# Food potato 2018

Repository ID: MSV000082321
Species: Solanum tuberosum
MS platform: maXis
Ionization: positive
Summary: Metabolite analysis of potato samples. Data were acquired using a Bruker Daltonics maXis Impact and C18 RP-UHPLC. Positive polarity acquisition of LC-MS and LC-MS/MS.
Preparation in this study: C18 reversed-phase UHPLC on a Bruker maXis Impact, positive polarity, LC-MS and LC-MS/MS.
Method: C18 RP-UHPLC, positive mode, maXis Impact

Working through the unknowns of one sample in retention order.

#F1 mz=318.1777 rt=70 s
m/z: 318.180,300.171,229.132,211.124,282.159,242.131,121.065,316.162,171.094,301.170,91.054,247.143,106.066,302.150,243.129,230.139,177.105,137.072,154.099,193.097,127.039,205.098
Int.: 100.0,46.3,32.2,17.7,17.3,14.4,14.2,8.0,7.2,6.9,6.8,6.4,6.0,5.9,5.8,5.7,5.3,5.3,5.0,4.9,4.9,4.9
Ion formula probably C17H24N3O3+. This scan alone may not settle the call. Confidence 0.75.
Annotated peaks: 318.180 C17H24N3O3+ (precursor); 302.150 C16H20N3O3+; 300.171 C17H22N3O2+; 282.159 C17H20N3O+; 247.143 C14H19N2O2+; 229.132 C14H17N2O+; 211.124 C14H15N2+; 205.098 C11H13N2O2+; 193.097 C10H13N2O2+; 127.039 C6H7O3+; 121.065 C8H9O+; 106.066 C7H8N+; 91.054 C7H7+

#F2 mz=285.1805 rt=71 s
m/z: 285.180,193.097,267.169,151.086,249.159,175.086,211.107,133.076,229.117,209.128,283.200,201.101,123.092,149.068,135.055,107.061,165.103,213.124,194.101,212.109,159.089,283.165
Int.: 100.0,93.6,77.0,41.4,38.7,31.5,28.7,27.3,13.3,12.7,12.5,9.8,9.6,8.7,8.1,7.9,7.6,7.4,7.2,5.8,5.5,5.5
Ion formula probably C14H25N2O4+. Confidence 0.70.
Annotated peaks: 285.180 C14H25N2O4+ (precursor); 267.169 C14H23N2O3+; 249.159 C14H21N2O2+; 229.117 C10H17N2O4+; 213.124 C10H17N2O3+; 211.107 C10H15N2O3+; 209.128 C11H17N2O2+; 201.101 C12H13N2O+; 165.103 C9H13N2O+; 151.086 C8H11N2O+; 135.055 C7H7N2O+; 133.076 C8H9N2+; 123.092 C7H11N2+; 107.061 C6H7N2+

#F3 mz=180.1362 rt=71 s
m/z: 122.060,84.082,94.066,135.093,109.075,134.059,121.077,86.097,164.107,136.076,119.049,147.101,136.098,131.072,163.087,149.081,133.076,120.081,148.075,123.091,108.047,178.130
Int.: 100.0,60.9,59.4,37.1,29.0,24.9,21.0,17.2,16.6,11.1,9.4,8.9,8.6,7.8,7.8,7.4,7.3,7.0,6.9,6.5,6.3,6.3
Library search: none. Formula: undetermined. By mass alone: 123.091 C7H11N2+, 120.081 C8H10N+, 86.097 C5H12N+, 84.082 C5H10N+.

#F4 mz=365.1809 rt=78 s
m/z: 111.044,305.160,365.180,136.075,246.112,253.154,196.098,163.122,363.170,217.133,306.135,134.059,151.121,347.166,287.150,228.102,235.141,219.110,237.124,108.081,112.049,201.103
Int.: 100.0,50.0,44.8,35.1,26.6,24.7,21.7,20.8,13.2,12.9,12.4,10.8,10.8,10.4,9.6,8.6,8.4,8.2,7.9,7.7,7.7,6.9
Ion formula probably C17H25N4O5+. Confidence 0.56.
Annotated peaks: 365.180 C17H25N4O5+ (precursor); 306.135 C16H20NO5+; 305.160 C15H21N4O3+; 287.150 C15H19N4O2+; 253.154 C13H21N2O3+; 246.112 C14H16NO3+; 237.124 C12H17N2O3+; 235.141 C8H19N4O4+; 228.102 C14H14NO2+; 217.133 C13H17N2O+; 201.103 C12H13N2O+; 196.098 C10H14NO3+; 163.122 C10H15N2+; 136.075 C8H10NO+; 134.059 C8H8NO+; 111.044 C6H7O2+; 108.081 C7H10N+

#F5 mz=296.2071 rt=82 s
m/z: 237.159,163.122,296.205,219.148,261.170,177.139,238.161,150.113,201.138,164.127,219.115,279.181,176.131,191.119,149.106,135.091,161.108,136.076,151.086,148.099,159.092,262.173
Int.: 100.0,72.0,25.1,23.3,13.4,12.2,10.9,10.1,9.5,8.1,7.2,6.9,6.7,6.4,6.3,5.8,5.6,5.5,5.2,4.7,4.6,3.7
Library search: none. Formula: undetermined. Mass differences fit H2O + NH3 to 261.170.

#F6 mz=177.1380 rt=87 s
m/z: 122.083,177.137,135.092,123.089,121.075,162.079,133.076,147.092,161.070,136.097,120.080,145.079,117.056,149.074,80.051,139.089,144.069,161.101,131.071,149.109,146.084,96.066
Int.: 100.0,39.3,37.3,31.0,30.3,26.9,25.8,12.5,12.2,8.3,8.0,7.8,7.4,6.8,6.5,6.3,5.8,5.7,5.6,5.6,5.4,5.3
Ion C11H17N2+, likely [M+H]+ of C11H16N2; structure open. Confidence 0.81.
Annotated peaks: 177.137 C11H17N2+ (precursor); 147.092 C9H11N2+; 135.092 C8H11N2+; 133.076 C8H9N2+; 121.075 C7H9N2+; 120.080 C8H10N+

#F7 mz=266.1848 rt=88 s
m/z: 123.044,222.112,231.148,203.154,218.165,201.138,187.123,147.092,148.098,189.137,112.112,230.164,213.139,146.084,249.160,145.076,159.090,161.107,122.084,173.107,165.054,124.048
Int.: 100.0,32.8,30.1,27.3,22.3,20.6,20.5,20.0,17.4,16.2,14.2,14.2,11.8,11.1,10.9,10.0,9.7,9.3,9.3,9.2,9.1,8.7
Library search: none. Formula: undetermined. Mass differences fit NH3 to 249.160, H2O + NH3 to 231.148, 2 H2O to 230.164. By mass alone: 161.107 C10H13N2+, 112.112 C7H14N+.

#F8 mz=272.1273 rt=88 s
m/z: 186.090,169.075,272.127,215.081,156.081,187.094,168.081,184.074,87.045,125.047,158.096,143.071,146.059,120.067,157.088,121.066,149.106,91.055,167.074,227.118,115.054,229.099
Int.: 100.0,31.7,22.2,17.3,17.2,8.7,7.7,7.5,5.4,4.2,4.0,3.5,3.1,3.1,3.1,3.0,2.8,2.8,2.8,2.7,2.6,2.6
Ion formula probably C16H18NO3+. Confidence 0.69.
Annotated peaks: 272.127 C16H18NO3+ (precursor); 186.090 C12H12NO+; 184.074 C12H10NO+; 168.081 C12H10N+; 158.096 C11H12N+; 156.081 C11H10N+; 87.045 C4H7O2+

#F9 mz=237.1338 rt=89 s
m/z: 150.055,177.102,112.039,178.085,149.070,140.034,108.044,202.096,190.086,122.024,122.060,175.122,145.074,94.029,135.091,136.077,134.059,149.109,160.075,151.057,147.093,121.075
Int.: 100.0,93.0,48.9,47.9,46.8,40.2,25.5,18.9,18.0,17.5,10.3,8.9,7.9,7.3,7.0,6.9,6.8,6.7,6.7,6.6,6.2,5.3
Ion formula probably C11H17N4O2+. The call may need more than this one scan. Confidence 0.74.
Annotated peaks: 202.096 C11H12N3O+; 178.085 C10H12NO2+; 177.102 C10H13N2O+; 160.075 C10H10NO+; 150.055 C8H8NO2+; 149.070 C8H9N2O+; 147.093 C9H11N2+; 136.077 C8H10NO+; 135.091 C8H11N2+; 122.060 C7H8NO+; 122.024 C6H4NO2+; 121.075 C7H9N2+; 112.039 C5H6NO2+; 108.044 C6H6NO+; 94.029 C5H4NO+

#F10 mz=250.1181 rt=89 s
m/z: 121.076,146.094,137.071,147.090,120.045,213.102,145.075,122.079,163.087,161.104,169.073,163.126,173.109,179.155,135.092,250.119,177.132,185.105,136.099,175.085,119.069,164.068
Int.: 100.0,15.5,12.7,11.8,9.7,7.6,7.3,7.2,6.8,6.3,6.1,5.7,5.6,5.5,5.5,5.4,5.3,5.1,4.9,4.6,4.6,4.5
Ion formula probably C12H16N3O3+. Confidence 0.59.
Annotated peaks: 250.119 C12H16N3O3+ (precursor); 163.087 C9H11N2O+; 147.090 C9H11N2+; 145.075 C9H9N2+; 137.071 C7H9N2O+; 135.092 C8H11N2+; 121.076 C7H9N2+; 120.045 C7H6NO+

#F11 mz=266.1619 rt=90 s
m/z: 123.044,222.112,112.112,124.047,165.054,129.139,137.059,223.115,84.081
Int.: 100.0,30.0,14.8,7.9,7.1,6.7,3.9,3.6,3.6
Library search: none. Tentative formulas, best first: C12H20N5O2+ (score 0.09, explains 84%). By mass alone: 129.139 C7H17N2+, 112.112 C7H14N+.

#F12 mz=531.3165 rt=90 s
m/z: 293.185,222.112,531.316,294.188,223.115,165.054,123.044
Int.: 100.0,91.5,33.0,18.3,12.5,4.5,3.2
[M+H]+ of C28H42N4O6, probably Kukoamine A, O=C(CCc1ccc(O)c(O)c1)NCCCNCCCCNCCCNC(=O)CCc1ccc(O)c(O)c1. Likely class: Phenols. Confidence 0.80.
Annotated peaks: 531.316 C28H43N4O6+ (precursor); 293.185 C16H25N2O3+ from *CCCCNCCCNC(=O)CCc1ccc(O)c(O)c1; 222.112 C12H16NO3+ from *CCCNC(=O)CCc1ccc(O)c(O)c1; 165.054 C9H9O3+ from *C(=O)CCc1ccc(O)c(O)c1
Ranked candidates for C28H42N4O6 [M+H]+: Kukoamine A, O=C(CCc1ccc(O)c(O)c1)NCCCNCCCCNCCCNC(=O)CCc1ccc(O)c(O)c1 (0.80); Kukoamine B, NCCCN(CCCCNCCCNC(=O)CCc1ccc(O)c(O)c1)C(=O)CCc1ccc(O)c(O)c1 (0.14); not listed (0.06)

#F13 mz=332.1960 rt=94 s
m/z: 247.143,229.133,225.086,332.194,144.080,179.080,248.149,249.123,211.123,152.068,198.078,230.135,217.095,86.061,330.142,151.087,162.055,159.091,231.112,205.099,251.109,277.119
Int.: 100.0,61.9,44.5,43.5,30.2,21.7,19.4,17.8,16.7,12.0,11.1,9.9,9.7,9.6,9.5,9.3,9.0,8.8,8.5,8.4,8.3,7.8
Ion formula probably C18H26N3O3+. Confidence 0.71.
Annotated peaks: 332.194 C18H26N3O3+ (precursor); 249.123 C13H17N2O3+; 247.143 C14H19N2O2+; 231.112 C13H15N2O2+; 229.133 C14H17N2O+; 211.123 C14H15N2+; 205.099 C11H13N2O2+; 179.080 C9H11N2O2+; 162.055 C9H8NO2+; 159.091 C10H11N2+; 151.087 C8H11N2O+; 144.080 C10H10N+
Ranked candidates for C18H25N3O3 [M+H]+: CC(C)NC(=O)OC1C(=O)N(Cc2ccccc2)C2CN(C)CC12 (0.39); CC(C)NC(=O)N1CCC2(CC1)CC(=O)N(Cc1ccccc1)O2 (0.12); not listed (0.49)

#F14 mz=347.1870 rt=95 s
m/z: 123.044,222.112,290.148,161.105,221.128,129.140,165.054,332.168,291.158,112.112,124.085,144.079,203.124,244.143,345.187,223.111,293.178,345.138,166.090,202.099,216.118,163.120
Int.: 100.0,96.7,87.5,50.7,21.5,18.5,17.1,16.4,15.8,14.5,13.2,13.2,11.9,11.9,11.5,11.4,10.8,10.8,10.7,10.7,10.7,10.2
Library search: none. Formula: undetermined. By mass alone: 112.112 C7H14N+.

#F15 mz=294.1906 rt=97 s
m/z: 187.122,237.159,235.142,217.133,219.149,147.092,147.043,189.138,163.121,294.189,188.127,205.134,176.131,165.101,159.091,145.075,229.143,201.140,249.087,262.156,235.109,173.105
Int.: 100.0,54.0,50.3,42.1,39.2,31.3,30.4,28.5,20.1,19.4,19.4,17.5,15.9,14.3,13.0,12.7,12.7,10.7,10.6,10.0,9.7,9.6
Ion C14H24N5O2+, likely [M+H]+ of C14H23N5O2; structure open. This scan alone may not settle the call. Confidence 0.75.
Annotated peaks: 294.189 C14H24N5O2+ (precursor); 237.159 C13H21N2O2+; 229.143 C13H17N4+; 219.149 C13H19N2O+; 217.133 C13H17N2O+; 205.134 C12H17N2O+; 201.140 C13H17N2+; 189.138 C12H17N2+; 187.122 C12H15N2+; 165.101 C9H13N2O+; 159.091 C10H11N2+; 147.092 C9H11N2+; 147.043 C9H7O2+; 145.075 C9H9N2+

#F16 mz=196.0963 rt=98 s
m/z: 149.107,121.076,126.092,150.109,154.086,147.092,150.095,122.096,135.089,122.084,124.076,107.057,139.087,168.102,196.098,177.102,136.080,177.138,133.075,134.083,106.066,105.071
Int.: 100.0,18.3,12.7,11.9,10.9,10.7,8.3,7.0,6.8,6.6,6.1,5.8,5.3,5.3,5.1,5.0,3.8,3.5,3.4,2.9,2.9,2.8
Ion formula probably C10H14NO3+. Much of the strong signal is not assigned to this ion.

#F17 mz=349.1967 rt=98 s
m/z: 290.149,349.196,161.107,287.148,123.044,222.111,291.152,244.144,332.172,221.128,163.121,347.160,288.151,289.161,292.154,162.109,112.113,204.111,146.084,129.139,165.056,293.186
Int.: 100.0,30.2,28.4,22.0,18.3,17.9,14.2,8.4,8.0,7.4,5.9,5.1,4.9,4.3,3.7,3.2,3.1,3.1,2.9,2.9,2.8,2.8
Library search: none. Tentative formulas, best first: C15H29N2O7+ (score 0.73, explains 73%); C16H25N6O3+ (score 0.27, explains 81%). Assuming C15H29N2O7+: assigned ions: 332.172 C15H26NO7+, 287.148 C14H23O6+, 222.111 C12H16NO3+, 221.128 C12H17N2O2+, 161.107 C10H13N2+, 123.044 C7H7O2+.

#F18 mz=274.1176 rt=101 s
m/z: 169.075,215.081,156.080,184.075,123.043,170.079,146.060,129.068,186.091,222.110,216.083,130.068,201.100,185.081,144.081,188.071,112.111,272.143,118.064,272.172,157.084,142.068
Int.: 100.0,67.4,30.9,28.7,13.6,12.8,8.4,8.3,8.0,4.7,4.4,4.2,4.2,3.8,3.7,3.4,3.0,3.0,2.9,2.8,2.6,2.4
Ion C14H16N3O3+, likely [M+H]+ of C14H15N3O3; structure open. Confidence 0.88.
Annotated peaks: 215.081 C12H11N2O2+; 186.091 C12H12NO+; 184.075 C12H10NO+; 169.075 C11H9N2+; 156.080 C11H10N+; 146.060 C9H8NO+; 123.043 C7H7O2+
Ranked candidates for C14H15N3O3 [M+H]+: NC(=O)CC1NC(C(=O)O)Cc2c1[nH]c1ccccc21 (in silico) (0.20); not listed (0.80)

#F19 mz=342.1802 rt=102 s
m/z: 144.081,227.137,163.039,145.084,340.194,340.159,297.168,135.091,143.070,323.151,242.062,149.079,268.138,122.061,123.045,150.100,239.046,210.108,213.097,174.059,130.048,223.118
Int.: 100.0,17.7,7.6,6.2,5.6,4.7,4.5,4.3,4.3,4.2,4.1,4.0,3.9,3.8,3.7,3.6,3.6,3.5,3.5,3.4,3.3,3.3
Ion formula probably C19H24N3O3+. Confidence 0.65.
Annotated peaks: 227.137 C11H19N2O3+; 163.039 C9H7O3+; 144.081 C10H10N+; 143.070 C7H11O3+; 135.091 C8H11N2+

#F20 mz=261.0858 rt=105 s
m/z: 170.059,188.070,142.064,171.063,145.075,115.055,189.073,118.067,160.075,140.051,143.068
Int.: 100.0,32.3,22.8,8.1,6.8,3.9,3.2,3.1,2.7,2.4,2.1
[M+H]+ of C13H12N2O4; best candidate, uncertain: O=C(O)C1Cc2c([nH]c3ccccc23)C(C(=O)O)N1. Confidence 0.59.
Annotated peaks: 188.070 C11H10NO2+; 170.059 C11H8NO+; 145.075 C9H9N2+; 142.064 C10H8N+
Ranked candidates for C13H12N2O4 [M+H]+: O=C(O)C1Cc2c([nH]c3ccccc23)C(C(=O)O)N1 (0.59); not listed (0.41)

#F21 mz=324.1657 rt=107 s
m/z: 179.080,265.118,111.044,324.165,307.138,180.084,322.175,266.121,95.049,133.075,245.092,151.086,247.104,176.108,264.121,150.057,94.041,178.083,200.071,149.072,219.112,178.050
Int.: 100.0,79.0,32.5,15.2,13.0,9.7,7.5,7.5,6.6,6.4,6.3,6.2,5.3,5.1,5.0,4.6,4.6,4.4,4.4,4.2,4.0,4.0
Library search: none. Formula: undetermined. Mass differences fit NH3 to 307.138.

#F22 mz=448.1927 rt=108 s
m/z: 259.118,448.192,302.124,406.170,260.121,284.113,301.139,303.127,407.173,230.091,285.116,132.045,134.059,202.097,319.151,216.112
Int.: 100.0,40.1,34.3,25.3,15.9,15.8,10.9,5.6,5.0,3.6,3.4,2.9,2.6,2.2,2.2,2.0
[M+H]+ of C19H25N7O6; best candidate, uncertain: NC1=NC2NCC(CNc3ccc(C(=O)NC(CCC(=O)O)C(=O)O)cc3)NC2C(=O)N1. Likely class: Carboxylic acids and derivatives. Confidence 0.59.
Annotated peaks: 448.192 C19H26N7O6+ (precursor); 406.170 C18H24N5O6+; 302.124 C14H16N5O3+
Ranked candidates for C19H25N7O6 [M+H]+: NC1=NC2NCC(CNc3ccc(C(=O)NC(CCC(=O)O)C(=O)O)cc3)NC2C(=O)N1 (0.59); not listed (0.41)
